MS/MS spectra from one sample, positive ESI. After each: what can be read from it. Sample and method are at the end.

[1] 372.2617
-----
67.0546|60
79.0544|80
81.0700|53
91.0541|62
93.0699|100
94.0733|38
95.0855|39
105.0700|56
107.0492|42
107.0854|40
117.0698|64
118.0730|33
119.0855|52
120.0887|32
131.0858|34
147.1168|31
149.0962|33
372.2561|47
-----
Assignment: A weak lead: FA 22:6;O2 ethyl ester, C24H36O4, [M+H-H2O]+. The selected precursor is its M+1 isotope peak. Estimated probability 0.53. It comes off at 471 s.

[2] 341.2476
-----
67.0545|17 C5H7+
69.0701|18 C5H9+
76.0395|93
81.0701|23 C6H9+
93.0699|15 C7H9+
95.0855|27 C7H11+
117.0699|19 C9H9+
119.0854|16 C9H11+
121.1012|17 C9H13+
129.0698|16 C10H9+
131.0855|17 C10H11+
143.0856|21 C11H11+ (C12H22O2 lost)
157.1013|15 C12H13+ (C11H20O2 lost)
171.1167|19 C13H15+ (C10H18O2 lost)
267.2102|24 C20H27+ (C3H6O2 lost)
291.2109|17 C22H27+ (CH6O2 lost)
309.2212|30 C22H29O+ (CH4O lost)
341.2475|100 C23H33O2+ precursor
-----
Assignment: Ion formula C23H33O2+; adduct and structure open. Estimated probability 0.99. It comes off at 452 s.

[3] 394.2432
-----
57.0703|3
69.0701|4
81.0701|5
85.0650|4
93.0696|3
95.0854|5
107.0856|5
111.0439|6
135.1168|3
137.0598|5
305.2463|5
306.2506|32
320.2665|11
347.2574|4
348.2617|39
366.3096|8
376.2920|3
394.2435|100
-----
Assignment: Low-mass fragments fit 137.0598 C8H9O2+, 135.1168 C10H15+, 111.0439 C6H7O2+, 107.0856 C8H11+, 95.0854 C7H11+, 93.0696 C7H9+, 85.0650 C5H9O+, 81.0701 C6H9+, 69.0701 C5H9+, 57.0703 C4H9+. It comes off at 465 s.

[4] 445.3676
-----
69.0702|11 C5H9+
83.0857|9 C6H11+
95.0856|7 C7H11+
104.1319|6
109.1010|8 C8H13+
137.0965|6 C9H13O+
165.0910|100 C10H13O2+
165.9537|7
251.8185|6
413.2674|11
427.3166|14
-----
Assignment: Ion C29H49O3+, likely [M+H]+ of C29H48O3; structure open. Class: Prenol lipids. Estimated probability 0.71. It comes off at 497 s.
Ranked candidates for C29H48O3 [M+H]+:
Cc1c(C)c2c(c(C)c1O)CC(=O)C(C)(CCCC(C)CCCC(C)CCCC(C)C)O2: 13%
Cc1c(C)c2c(c(C)c1O)CCC(C)(CCCC(C)CCCC(C)CCCC1(C)CO1)O2 (in silico): 3%
not listed: 84%

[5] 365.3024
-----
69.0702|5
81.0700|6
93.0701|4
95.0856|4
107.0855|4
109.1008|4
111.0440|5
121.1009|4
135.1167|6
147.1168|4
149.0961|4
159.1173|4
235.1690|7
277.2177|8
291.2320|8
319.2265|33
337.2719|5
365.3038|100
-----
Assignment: Ion formula C21H42NaO3+; adduct and structure open. This ion alone may not settle the call. It comes off at 501 s.

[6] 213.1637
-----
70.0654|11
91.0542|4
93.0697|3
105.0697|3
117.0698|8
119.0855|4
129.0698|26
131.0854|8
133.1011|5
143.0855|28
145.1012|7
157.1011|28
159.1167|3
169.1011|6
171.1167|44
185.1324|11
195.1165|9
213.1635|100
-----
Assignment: Neutral losses: C2H4 to 185.1324, C3H6 to 171.1167, C4H8 to 157.1011, C5H8 to 145.1012. Low-mass fragments fit 171.1167 C13H15+, 169.1011 C13H13+, 159.1167 C12H15+, 157.1011 C12H13+, 145.1012 C11H13+, 143.0855 C11H11+, 133.1011 C10H13+, 131.0854 C10H11+, 129.0698 C10H9+, 119.0855 C9H11+, 117.0698 C9H9+, 105.0697 C8H9+, 93.0697 C7H9+, 91.0542 C7H7+. It comes off at 460 s.

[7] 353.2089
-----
67.0547|6 C5H7+
69.0702|8 C5H9+
81.0699|12 C6H9+
93.0699|9 C7H9+
95.0855|14 C7H11+
105.0698|6 C8H9+
109.1012|6 C8H13+
119.0853|7 C9H11+
155.0854|7 C12H11+ (C9H19NaO3 lost)
169.1013|7 C13H13+ (C8H17NaO3 lost)
183.1169|9 C14H15+ (C7H15NaO3 lost)
197.1325|8 C15H17+ (C6H13NaO3 lost)
211.1487|6 C16H19+ (C5H11NaO3 lost)
243.1349|6 C14H20NaO2+ (C7H10O lost)
245.1145|9 C13H18NaO3+ (C8H12 lost)
265.1963|11
289.1941|6
353.2086|100 C21H30NaO3+ precursor
-----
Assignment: Tentative composition C21H30NaO3+. Estimated probability 0.73. It comes off at 454 s.
Ranked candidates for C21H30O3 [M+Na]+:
21-hydroxyprogesterone64-85-7, CC12CCC(=O)C=C1CCC1C2CCC2(C)C(C(=O)CO)CCC12: 11%
not listed: 89%

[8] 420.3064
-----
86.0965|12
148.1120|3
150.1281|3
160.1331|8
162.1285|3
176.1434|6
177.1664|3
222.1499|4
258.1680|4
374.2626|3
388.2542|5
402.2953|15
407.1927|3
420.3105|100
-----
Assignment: Neutral losses: H2O to 402.2953. Candidate ion formulas, none certain: C20H42N3O6+ (55% of fragment height). Top candidate: [M+H]+ of C20H41N3O6. If C20H42N3O6+: main product ions: 402.2953 C20H40N3O5+, 176.1434 C12H18N+, 162.1285 C11H16N+, 160.1331 C8H18NO2+, 150.1281 C10H16N+, 148.1120 C10H14N+, 86.0965 C5H12N+. It comes off at 501 s.

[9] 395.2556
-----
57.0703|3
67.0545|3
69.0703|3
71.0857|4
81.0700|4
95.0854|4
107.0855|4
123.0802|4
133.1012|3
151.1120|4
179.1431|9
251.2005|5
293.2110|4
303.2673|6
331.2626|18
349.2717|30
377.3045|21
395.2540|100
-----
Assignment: Low-mass fragments fit 151.1120 C10H15O+, 133.1012 C10H13+, 123.0802 C8H11O+, 107.0855 C8H11+, 95.0854 C7H11+, 81.0700 C6H9+, 71.0857 C5H11+, 69.0703 C5H9+, 67.0545 C5H7+, 57.0703 C4H9+. It comes off at 469 s.

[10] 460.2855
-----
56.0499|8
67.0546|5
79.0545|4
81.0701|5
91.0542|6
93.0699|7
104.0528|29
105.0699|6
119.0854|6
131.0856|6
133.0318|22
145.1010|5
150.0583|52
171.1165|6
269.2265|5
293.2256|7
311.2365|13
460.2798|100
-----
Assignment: Low-mass fragments fit 171.1165 C13H15+, 145.1010 C11H13+, 131.0856 C10H11+, 119.0854 C9H11+, 105.0699 C8H9+, 93.0699 C7H9+, 91.0542 C7H7+, 81.0701 C6H9+, 79.0545 C6H7+, 67.0546 C5H7+, 56.0499 C3H6N+. It comes off at 453 s.

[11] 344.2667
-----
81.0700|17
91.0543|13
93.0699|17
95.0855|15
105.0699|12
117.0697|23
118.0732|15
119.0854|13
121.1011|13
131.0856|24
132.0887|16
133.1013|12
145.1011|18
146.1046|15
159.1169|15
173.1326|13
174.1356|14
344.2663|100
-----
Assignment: Tentative composition C23H35O2+. The selected precursor is its M+1 isotope peak. Estimated probability 0.85. It comes off at 455 s.

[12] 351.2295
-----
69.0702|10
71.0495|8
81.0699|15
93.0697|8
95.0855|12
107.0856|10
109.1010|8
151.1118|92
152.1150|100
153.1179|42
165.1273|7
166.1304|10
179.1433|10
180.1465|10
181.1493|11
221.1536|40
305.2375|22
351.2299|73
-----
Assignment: Ion formula C22H32NaO2+; adduct and structure open. This ion alone may not settle the call. It comes off at 466 s.

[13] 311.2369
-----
81.0700|9 C6H9+
95.0855|10 C7H11+
145.1012|8 C11H13+ (C11H18O lost)
157.1011|13 C12H13+ (C10H18O lost)
159.1167|9 C12H15+ (C10H16O lost)
169.1011|8 C13H13+ (C9H18O lost)
171.1168|13 C13H15+ (C9H16O lost)
183.1169|7 C14H15+ (C8H16O lost)
185.1325|11 C14H17+ (C8H14O lost)
199.1479|13 C15H19+ (C7H12O lost)
209.1323|9 C16H17+ (C6H14O lost)
211.1479|11 C16H19+ (C6H12O lost)
213.1637|9 C16H21+ (C6H10O lost)
223.1485|12 C17H19+ (C5H12O lost)
227.1795|10 C17H23+ (C5H8O lost)
237.1635|7 C18H21+ (C4H10O lost)
293.2260|34 C22H29+ (H2O lost)
311.2356|100 C22H31O+ precursor
-----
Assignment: A weak lead: FA 22:6, C22H32O2, [M+H-H2O]+. Estimated probability 0.62. It comes off at 443 s.

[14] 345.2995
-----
57.0339|28 C3H5O+
67.0546|56 C5H7+
69.0338|38 C4H5O+
69.0701|39 C5H9+
71.0858|39 C5H11+
79.0543|32 C6H7+
81.0700|100 C6H9+
83.0855|50 C6H11+
93.0698|38 C7H9+
95.0855|99 C7H11+
105.0698|31 C8H9+
109.1012|56 C8H13+
119.0855|34 C9H11+
131.0854|43 C10H11+
133.1011|29 C10H13+
145.1010|28 C11H13+
281.1895|29
299.2007|40
-----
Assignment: Ion C20H41O4+, likely [M+H]+ of C20H40O4; structure open. This scan alone may not settle the call. Estimated probability 0.71. It comes off at 443 s.

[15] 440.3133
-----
69.0700|3 C5H9+
81.0700|2 C6H9+
84.0445|27
86.0964|4
102.0549|16
105.0697|2 C8H9+
121.1008|2 C9H13+
154.0836|3
158.0812|54 C7H12NO3+
176.0916|20
373.2119|7
440.3124|100 C21H47NO6P+ precursor
-----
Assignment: Tentative composition C21H47NO6P+. This ion alone may not settle the call. Estimated probability 0.88. It comes off at 474 s.

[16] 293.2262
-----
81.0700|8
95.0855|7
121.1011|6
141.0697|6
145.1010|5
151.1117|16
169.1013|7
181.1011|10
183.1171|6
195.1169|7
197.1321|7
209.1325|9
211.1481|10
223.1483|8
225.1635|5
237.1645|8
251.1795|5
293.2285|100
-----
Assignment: Neutral losses: C3H6 to 251.1795, C4H8 to 237.1645, C5H8 to 225.1635. Low-mass fragments fit 169.1013 C13H13+, 145.1010 C11H13+, 141.0697 C11H9+, 121.1011 C9H13+, 95.0855 C7H11+, 81.0700 C6H9+. It comes off at 467 s.

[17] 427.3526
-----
57.0703|8 C4H9+
71.0858|8 C5H11+
72.0810|20 C4H10N+
81.0700|10 C6H9+
83.0857|10 C6H11+
86.0965|100 C5H12N+
95.0854|9 C7H11+
118.0861|18 C5H12NO2+
123.0801|6 C8H11O+
132.1018|79 C6H14NO2+
143.1179|19 C7H15N2O+
189.1240|10 C8H17N2O3+
239.2365|14 C16H31O+ (C8H16N2O3 lost)
268.2643|7 C17H34NO+ (C7H13NO3 lost)
282.2785|14 C18H36NO+ (C6H11NO3 lost)
296.2585|19 C18H34NO2+ (C6H13NO2 lost)
310.2737|7 C19H36NO2+ (C5H11NO2 lost)
311.2923|6
-----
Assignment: Ion C24H47N2O4+, likely [M+H]+ of C24H46N2O4; structure open. Class: Carboxylic acids and derivatives. Estimated probability 0.88. It comes off at 462 s.

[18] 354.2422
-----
104.0705|15 C4H10NO2+
105.0699|15 C8H9+
266.1902|100 C19H24N+ (C4H8O2 lost)
354.2432|80 C23H32NO2+ precursor
-----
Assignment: Ion C23H32NO2+, likely [M+H]+ of C23H31NO2; structure open. Estimated probability 0.82. It comes off at 482 s.

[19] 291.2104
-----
81.0701|5 C6H9+
119.0857|5 C9H11+ (C13H16 lost)
141.0699|5 C11H9+ (C11H18 lost)
159.1168|11 C12H15+ (C10H12 lost)
167.0855|10 C13H11+ (C9H16 lost)
169.1009|5 C13H13+ (C9H14 lost)
179.0855|6 C14H11+ (C8H16 lost)
181.1010|11 C14H13+ (C8H14 lost)
193.1009|8 C15H13+ (C7H14 lost)
195.1166|7 C15H15+ (C7H12 lost)
207.1168|14 C16H15+ (C6H12 lost)
209.1324|11 C16H17+ (C6H10 lost)
221.1325|18 C17H17+ (C5H10 lost)
223.1480|6 C17H19+ (C5H8 lost)
235.1483|12 C18H19+ (C4H8 lost)
249.1640|10 C19H21+ (C3H6 lost)
263.1796|5 C20H23+ (C2H4 lost)
291.2104|100 C22H27+ precursor
-----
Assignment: Tentative composition C22H27+. Estimated probability 0.78. It comes off at 457 s.

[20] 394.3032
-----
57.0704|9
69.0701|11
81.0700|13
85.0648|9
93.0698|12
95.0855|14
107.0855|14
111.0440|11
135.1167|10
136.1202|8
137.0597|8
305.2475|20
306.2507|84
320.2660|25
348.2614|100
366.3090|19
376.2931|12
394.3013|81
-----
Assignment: Neutral losses: H2O to 376.2931, CO to 366.3090, C2H6O to 348.2614. Low-mass fragments fit 135.1167 C10H15+, 111.0440 C6H7O2+, 107.0855 C8H11+, 95.0855 C7H11+, 93.0698 C7H9+, 85.0648 C5H9O+, 81.0700 C6H9+, 69.0701 C5H9+, 57.0704 C4H9+. It comes off at 466 s.

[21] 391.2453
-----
57.0703|7 C4H9+
69.0701|2 C5H9+
81.0700|2 C6H9+
83.0856|2 C6H11+
85.0648|6 C5H9O+
86.0964|2
93.0700|1 C7H9+
104.9679|2
107.0855|1 C8H11+
109.0647|1 C7H9O+
122.9787|2
132.1021|2
149.0233|2 C8H5O3+
261.1849|29 C17H25O2+ (C4H11NaO3 lost)
289.2160|2 C19H29O2+ (C2H7NaO3 lost)
345.2436|2
349.1982|3 C18H30NaO5+ (C3H6 lost)
391.2445|100 C21H36NaO5+ precursor
-----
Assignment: Tentative composition C21H36NaO5+. Estimated probability 0.54. It comes off at 451 s.

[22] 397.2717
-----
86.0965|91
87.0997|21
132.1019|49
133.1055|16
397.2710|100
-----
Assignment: Low-mass fragments fit 132.1019 C6H14NO2+, 86.0965 C5H12N+. Possible markers: 86.0965 (leucine or isoleucine immonium). It comes off at 498 s.

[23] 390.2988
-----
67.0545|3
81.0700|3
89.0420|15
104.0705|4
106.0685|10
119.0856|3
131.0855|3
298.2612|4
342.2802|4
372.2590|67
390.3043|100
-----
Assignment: Low-mass fragments fit 104.0705 C4H10NO2+, 81.0700 C6H9+. It comes off at 463 s.

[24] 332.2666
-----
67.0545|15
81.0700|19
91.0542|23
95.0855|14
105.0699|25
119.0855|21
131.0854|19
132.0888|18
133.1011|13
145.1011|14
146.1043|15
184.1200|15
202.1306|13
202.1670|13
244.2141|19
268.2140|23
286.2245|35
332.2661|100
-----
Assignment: Ion formula C22H35O2+; adduct and structure open. The selected precursor is its M+1 isotope peak. It comes off at 464 s.

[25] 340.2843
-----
58.0657|6 C3H8N+
69.0702|4 C5H9+
76.0760|9 C3H10NO+
81.0699|5 C6H9+
104.0706|100 C4H10NO2+
121.1010|4 C9H13+
252.1748|18
266.2484|6 C17H32NO+ (C3H6O2 lost)
340.2856|4 C20H38NO3+ precursor
-----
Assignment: Ion C20H38NO3+, likely [M+H]+ of C20H37NO3; structure open. Class: Carboxylic acids and derivatives. Estimated probability 0.71. It comes off at 462 s.
Ranked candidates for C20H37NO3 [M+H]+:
ethyl 2-[[(Z)-hexadec-9-enoyl]amino]acetate, CCCCCCC=CCCCCCCCC(=O)NCC(=O)OCC: 13%
not listed: 87%

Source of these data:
Source given for the study: environmental samples
Mass spectrometer: Q Exactive
Sample: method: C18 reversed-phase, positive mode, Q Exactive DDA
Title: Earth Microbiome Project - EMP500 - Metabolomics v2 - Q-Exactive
